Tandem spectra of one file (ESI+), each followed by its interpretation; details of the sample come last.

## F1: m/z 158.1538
81.071 51
83.051 46
83.086 107 C6H11+ loss of C3H9NO
89.061 108
95.087 41
97.066 33
97.103 50
102.092 330 C5H12NO+ loss of C4H8
103.077 61
158.154 999 C9H20NO+ precursor
Interpretation: Likely formula C9H19NO ([M+H]+, ion C9H20NO+). RT 21 s.

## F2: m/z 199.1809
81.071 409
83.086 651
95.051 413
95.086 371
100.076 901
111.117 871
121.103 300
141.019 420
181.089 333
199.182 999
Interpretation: Best ion formula, uncertain: C11H23N2O+. This ion alone may not settle the call. RT 22 s.

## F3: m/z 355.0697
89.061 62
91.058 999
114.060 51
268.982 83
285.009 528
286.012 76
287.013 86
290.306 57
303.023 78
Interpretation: Reads as siloxane background ion. RT 23 s.

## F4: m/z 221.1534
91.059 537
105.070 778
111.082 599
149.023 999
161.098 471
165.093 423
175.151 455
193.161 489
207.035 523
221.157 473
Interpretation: Best ion formula, uncertain: C14H21O2+. RT 24 s.

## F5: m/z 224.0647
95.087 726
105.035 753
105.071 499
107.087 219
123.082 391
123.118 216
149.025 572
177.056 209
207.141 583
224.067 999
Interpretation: No confident formula. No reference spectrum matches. RT 25 s.

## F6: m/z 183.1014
81.071 313 C6H9+
95.050 600 C6H7O+ loss of C4H8O2
95.086 554 C7H11+ loss of C3H4O3
105.034 999 C7H5O+ loss of C3H10O2
109.102 361 C8H13+ loss of C2H2O3
123.044 690 C7H7O2+ loss of C3H8O
123.081 328 C8H11O+ loss of C2H4O2
125.060 573 C7H9O2+ loss of C3H6O
153.055 521 C8H9O3+ loss of C2H6
157.050 342
Interpretation: Likely formula C10H14O3 ([M+H]+, ion C10H15O3+). RT 25 s.

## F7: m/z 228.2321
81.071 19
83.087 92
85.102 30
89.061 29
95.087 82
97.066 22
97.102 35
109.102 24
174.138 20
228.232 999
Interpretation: Composition C14H30NO+; not identified further. This scan alone may not settle the call. RT 26 s.

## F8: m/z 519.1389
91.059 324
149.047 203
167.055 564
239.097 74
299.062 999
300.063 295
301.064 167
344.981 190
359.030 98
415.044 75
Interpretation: Reads as siloxane background ion. RT 27 s.

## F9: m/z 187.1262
83.087 244
88.022 999 C3H6NS+ loss of C6H13N
95.086 49 C7H11+ loss of C2H8N2S
101.061 72
109.102 53
111.046 113
113.024 49
129.056 48
167.057 72
187.126 494 C9H19N2S+ precursor
Interpretation: Likely 3-cyclohexyl-1,1-dimethylthiourea, CN(C)C(=S)NC1CCCCC1 (C9H18N2S, [M+H]+). This scan alone may not settle the call. RT 28 s.
Chance of each structure for C9H18N2S [M+H]+: 3-cyclohexyl-1,1-dimethylthiourea, CN(C)C(=S)NC1CCCCC1 0.71; not listed 0.29

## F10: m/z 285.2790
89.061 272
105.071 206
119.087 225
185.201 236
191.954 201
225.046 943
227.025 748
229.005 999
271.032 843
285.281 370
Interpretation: Best ion formula, uncertain: C18H37O2+. Some main peaks are unassigned, so the spectrum may be mixed. RT 30 s.

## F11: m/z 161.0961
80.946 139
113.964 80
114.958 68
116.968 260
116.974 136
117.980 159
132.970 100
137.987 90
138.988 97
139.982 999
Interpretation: Best ion formula, uncertain: C11H13O+. This ion alone may not settle the call. Some main peaks are unassigned, so the spectrum may be mixed. RT 31 s.

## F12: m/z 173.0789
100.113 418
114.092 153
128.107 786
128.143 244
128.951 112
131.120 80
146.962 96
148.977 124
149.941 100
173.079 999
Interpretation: Best ion formula, uncertain: C6H14NaO4+. This ion alone may not settle the call. Some main peaks are unassigned, so the spectrum may be mixed. RT 32 s.

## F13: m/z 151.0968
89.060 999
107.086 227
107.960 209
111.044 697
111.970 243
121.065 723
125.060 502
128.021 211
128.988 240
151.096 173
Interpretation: Likely formula C6H14O4 ([M+H]+, ion C6H15O4+). Some main peaks are unassigned, so the spectrum may be mixed. RT 32 s.

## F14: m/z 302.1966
81.070 58 C6H9+
84.081 45 C5H10N+
102.092 967 C5H12NO+
103.095 58
123.117 279
145.049 52 C6H9O4+
162.076 80 C6H12NO4+
202.107 267 C9H16NO4+
302.196 999 C15H28NO5+ precursor
Interpretation: [M+H]+ of C15H27NO5; a weak lead is CC1(C)CC(OC(=O)CCC(=O)O)CC(C)(C)N1CCO or something close to it. RT 33 s.
Chance of each structure for C15H27NO5 [M+H]+: CC1(C)CC(O)CC(C)(C)N1CCOC(=O)CCC(=O)O 0.30; CC1(C)CC(OC(=O)CCC(=O)O)CC(C)(C)N1CCO 0.30; not listed 0.40

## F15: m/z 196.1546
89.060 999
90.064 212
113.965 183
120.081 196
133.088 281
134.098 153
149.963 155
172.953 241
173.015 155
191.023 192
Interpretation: Best ion formula, uncertain: C8H22NO4+. This spectrum alone may not be enough to confirm it. Some main peaks are unassigned, so the spectrum may be mixed. RT 34 s.

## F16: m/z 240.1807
89.060 466 C4H9O2+
107.071 52 C4H11O3+
133.086 291
151.097 48 C6H15O4+ loss of C4H11NO
177.112 68 C8H17O4+ loss of C2H9NO
195.123 999 C8H19O5+ loss of C2H7N
196.126 119
Interpretation: Likely 3,6,9,12-Tetraoxatetradecan-1-ol, CCOCCOCCOCCOCCO (C10H22O5, [M+NH4]+). Class: Organooxygen compounds. RT 35 s.
Chance of each structure for C10H22O5 [M+NH4]+: 3,6,9,12-Tetraoxatetradecan-1-ol, CCOCCOCCOCCOCCO 0.73; not listed 0.27

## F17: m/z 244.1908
85.066 62
87.045 204 C4H7O2+
102.092 241 C5H12NO+
104.071 169 C4H10NO2+
123.117 78
144.102 563 C7H14NO2+
146.120 56
181.097 78
193.139 44
244.191 999 C13H26NO3+ precursor
Interpretation: Likely formula C13H25NO3 ([M+H]+, ion C13H26NO3+). RT 35 s.

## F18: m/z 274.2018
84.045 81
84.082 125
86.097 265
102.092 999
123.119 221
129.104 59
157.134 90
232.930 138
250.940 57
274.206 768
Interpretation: Low-mass fragments fit 102.092 C5H12NO+, 86.097 C5H12N+. Possible markers: 86.097 (leucine or isoleucine immonium). Ranked ion formulas (unconfirmed): C14H28NO4+ (26% of fragment height). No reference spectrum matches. RT 36 s.

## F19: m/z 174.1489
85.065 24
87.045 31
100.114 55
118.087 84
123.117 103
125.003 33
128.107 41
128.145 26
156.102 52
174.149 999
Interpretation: Composition C9H20NO2+; not identified further. This scan alone may not settle the call. RT 37 s.

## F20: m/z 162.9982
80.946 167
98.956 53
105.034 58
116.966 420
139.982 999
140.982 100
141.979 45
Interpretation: Reads as inorganic or metal-containing ion. RT 38 s.

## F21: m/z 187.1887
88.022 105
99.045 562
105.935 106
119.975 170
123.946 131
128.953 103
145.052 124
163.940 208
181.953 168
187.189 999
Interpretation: No confident formula. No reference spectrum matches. RT 38 s.

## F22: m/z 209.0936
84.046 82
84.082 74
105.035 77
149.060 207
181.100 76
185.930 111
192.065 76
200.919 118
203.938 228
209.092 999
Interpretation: Precursor loses CO to 181.100. No confident formula. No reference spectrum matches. RT 38 s.

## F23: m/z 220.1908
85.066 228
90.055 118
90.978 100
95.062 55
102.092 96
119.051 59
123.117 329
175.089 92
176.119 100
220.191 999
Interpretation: Best ion formula, uncertain: C11H26NO3+. This scan alone may not settle the call. RT 39 s.

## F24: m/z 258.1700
81.070 68 C6H9+
84.081 55 C5H10N+
86.098 51
123.117 276
140.144 43 C9H18N+
158.117 47 C8H16NO2+
197.129 34
242.150 77
243.138 33
258.170 999 C13H24NO4+ precursor
Interpretation: Best ion formula, uncertain: C13H24NO4+. This scan alone may not settle the call. RT 41 s.

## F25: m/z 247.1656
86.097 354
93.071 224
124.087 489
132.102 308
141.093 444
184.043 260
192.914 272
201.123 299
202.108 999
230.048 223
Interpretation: Best ion formula, uncertain: C11H23N2O4+. This ion alone may not settle the call. RT 42 s.

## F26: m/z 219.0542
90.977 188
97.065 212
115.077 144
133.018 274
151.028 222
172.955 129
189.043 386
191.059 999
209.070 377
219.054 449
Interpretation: Reads as iron adduct ion (FeC5H15N4O2+). RT 43 s.

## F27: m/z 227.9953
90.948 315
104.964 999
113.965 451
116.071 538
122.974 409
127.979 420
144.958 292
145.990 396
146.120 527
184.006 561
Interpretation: Reads as inorganic or metal-containing ion. RT 43 s.

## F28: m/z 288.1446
79.055 300 C6H7+
102.093 219
105.071 577
107.086 445 C8H11+
124.112 357 C8H14N+
144.102 370 C7H14NO2+
170.117 441 C9H16NO2+
226.898 197
237.912 206
288.144 999 C13H22NO6+ precursor
Interpretation: Likely formula C13H21NO6 ([M+H]+, ion C13H22NO6+). Class: Carboxylic acids and derivatives. This scan alone may not settle the call. RT 44 s.

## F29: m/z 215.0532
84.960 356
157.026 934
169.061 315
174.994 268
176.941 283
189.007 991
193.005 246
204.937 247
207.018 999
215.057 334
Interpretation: Best ion formula, uncertain: C7H12NaO6+. This spectrum alone may not be enough to confirm it. Some main peaks are unassigned, so the spectrum may be mixed. RT 44 s.

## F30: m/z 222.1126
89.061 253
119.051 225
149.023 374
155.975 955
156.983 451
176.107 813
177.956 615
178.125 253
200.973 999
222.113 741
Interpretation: Best ion formula, uncertain: C12H16NO3+. This scan alone may not settle the call. Some main peaks are unassigned, so the spectrum may be mixed. RT 44 s.

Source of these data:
Listed for the study as a whole: Homo sapiens, environmental samples
Instrument: Orbitrap (Q-Exactive)
Preparation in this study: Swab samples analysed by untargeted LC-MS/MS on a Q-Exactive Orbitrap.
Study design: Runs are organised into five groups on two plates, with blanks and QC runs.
Material: swab
